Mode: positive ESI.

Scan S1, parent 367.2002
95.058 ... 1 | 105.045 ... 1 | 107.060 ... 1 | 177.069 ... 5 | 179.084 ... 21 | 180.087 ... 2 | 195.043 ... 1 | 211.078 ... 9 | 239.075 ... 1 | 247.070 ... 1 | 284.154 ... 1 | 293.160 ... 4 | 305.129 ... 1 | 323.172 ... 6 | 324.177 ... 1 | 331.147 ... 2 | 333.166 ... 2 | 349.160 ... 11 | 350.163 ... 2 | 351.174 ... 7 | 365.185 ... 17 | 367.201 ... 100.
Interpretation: Ion formula probably C20H28N2NaO3+. A better scan would help confirm this. Retention time: 217 s.

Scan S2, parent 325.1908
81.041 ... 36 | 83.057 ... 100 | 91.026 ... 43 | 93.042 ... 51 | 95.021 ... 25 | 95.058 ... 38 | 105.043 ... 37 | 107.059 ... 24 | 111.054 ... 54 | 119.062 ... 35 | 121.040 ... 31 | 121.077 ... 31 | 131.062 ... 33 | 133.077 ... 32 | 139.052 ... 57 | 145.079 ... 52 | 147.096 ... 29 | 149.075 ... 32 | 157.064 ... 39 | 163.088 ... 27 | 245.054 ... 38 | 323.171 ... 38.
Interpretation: Small ions: 111.054 C5H7N2O+. Retention time: 215 s.

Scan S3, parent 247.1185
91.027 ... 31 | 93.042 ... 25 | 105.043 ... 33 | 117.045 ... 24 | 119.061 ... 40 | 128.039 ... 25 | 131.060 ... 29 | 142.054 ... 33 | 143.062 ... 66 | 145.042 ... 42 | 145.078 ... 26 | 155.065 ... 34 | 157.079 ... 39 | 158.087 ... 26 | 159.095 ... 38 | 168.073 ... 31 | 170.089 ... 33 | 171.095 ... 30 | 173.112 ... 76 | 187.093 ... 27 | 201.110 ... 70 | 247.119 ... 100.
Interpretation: Small ions: 131.060 C8H7N2+. Retention time: 216 s.

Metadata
Sample origin: Bondarzewia occidentalis
Acquired on: impact HD
Setting: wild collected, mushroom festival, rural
Extract: methanol
Material: mushroom fruiting body tissue
Dataset: Mount Pisgah Mushrooms 2019 Samples
Accession: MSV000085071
